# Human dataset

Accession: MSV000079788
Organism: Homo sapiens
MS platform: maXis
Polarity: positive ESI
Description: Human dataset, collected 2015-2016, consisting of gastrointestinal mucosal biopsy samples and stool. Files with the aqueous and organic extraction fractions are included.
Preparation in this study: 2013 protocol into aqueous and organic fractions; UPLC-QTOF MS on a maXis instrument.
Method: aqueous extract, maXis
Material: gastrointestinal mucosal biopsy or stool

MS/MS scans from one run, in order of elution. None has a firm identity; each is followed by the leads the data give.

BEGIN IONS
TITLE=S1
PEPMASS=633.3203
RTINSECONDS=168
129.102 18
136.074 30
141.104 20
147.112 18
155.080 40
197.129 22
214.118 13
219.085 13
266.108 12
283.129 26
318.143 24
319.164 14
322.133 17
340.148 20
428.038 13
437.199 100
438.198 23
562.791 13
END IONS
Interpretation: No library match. Formula: undetermined. Small ions: 147.112 C6H15N2O2+.

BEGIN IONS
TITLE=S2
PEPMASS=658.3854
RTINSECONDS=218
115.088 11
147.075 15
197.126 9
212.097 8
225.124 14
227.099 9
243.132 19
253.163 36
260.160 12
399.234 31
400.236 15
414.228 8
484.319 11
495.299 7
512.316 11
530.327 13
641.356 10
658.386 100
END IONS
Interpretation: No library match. Ranked ion formulas (unconfirmed): C34H57N3NaO6S+ (92% of fragment height). Neutral losses: NH3 to 641.356. Small ions: 147.075 C5H11N2O3+.

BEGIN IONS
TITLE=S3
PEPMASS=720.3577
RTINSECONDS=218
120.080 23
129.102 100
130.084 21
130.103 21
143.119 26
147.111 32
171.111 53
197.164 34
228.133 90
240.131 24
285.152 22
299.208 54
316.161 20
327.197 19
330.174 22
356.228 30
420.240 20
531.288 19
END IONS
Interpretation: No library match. Formula: undetermined. Small ions: 147.111 C6H15N2O2+, 143.119 C7H15N2O+.

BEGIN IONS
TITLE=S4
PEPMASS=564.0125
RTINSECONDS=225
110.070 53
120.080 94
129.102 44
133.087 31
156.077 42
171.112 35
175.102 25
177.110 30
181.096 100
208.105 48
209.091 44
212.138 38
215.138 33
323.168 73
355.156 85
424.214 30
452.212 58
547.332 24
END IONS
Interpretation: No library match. Formula: undetermined. Small ions: 120.080 C8H10N+. Commonly read as 120.080 (phenylalanine immonium), though other structures fit.

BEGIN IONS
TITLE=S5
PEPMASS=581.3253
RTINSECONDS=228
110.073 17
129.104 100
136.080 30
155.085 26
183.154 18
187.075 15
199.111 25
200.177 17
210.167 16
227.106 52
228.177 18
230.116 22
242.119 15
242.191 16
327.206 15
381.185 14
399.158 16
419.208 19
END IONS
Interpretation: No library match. Formula: undetermined. Small ions: 155.085 C12H11+.

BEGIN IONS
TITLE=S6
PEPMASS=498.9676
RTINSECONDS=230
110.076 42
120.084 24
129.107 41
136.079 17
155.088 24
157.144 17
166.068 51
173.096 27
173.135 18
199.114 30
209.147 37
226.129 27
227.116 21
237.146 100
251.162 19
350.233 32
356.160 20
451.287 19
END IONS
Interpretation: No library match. Formula: undetermined. Small ions: 157.144 C7H17N4+.

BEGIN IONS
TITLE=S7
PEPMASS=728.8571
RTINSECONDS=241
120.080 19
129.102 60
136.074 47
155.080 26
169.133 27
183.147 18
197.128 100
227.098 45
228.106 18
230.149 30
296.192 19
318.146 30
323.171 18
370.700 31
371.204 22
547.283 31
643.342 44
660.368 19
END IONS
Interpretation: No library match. Formula: undetermined.

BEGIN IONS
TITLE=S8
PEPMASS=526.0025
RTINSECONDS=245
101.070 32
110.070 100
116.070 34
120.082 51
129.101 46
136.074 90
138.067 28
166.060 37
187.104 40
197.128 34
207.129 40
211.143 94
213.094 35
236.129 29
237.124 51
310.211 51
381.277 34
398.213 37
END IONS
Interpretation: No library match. Formula: undetermined. Small ions: 120.082 C8H10N+, 116.070 C5H10NO2+, 101.070 C4H9N2O+. Commonly read as 120.082 (phenylalanine immonium), though other structures fit.

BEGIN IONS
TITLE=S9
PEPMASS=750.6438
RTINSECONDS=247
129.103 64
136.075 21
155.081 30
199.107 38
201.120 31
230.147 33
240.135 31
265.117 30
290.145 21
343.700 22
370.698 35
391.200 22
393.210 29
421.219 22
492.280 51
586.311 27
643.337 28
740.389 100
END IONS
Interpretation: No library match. Formula: undetermined.

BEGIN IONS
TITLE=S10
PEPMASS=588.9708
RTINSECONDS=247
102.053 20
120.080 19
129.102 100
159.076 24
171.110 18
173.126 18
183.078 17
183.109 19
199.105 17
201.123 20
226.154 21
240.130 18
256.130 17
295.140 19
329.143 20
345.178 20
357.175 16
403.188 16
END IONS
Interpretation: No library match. Formula: undetermined. Small ions: 120.080 C8H10N+. Commonly read as 120.080 (phenylalanine immonium), though other structures fit.

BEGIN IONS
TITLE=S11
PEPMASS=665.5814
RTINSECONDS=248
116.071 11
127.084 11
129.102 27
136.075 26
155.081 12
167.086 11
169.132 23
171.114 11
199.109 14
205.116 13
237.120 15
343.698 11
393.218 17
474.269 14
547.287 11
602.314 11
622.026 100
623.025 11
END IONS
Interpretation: Best ion formula, uncertain: C40H77N2O5+. The call may need more than this one scan. Some main peaks are unassigned, so the spectrum may be mixed.

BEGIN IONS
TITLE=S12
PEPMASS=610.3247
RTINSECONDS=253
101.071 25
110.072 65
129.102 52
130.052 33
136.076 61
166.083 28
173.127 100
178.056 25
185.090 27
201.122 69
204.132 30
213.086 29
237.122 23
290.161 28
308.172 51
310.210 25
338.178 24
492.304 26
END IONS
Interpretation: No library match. Formula: undetermined. Small ions: 136.076 C8H10NO+, 101.071 C4H9N2O+. Commonly read as 136.076 (tyrosine immonium), though other structures fit.

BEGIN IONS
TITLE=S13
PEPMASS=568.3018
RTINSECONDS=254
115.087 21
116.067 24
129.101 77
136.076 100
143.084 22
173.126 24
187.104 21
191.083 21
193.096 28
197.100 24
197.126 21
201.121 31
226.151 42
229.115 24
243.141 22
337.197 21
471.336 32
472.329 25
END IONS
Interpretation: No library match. Formula: undetermined. Small ions: 115.087 C5H11N2O+.

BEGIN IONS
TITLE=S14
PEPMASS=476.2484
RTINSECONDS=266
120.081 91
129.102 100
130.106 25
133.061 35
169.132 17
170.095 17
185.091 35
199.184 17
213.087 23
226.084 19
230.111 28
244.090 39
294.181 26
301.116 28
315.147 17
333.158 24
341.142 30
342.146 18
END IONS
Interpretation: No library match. Formula: undetermined. Small ions: 120.081 C8H10N+. Commonly read as 120.081 (phenylalanine immonium), though other structures fit.

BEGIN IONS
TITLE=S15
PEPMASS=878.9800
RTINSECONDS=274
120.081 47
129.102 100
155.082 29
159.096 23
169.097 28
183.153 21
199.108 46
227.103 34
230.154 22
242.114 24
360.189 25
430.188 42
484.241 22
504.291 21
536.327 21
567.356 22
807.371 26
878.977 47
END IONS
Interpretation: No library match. Formula: undetermined. Small ions: 120.081 C8H10N+. Commonly read as 120.081 (phenylalanine immonium), though other structures fit.
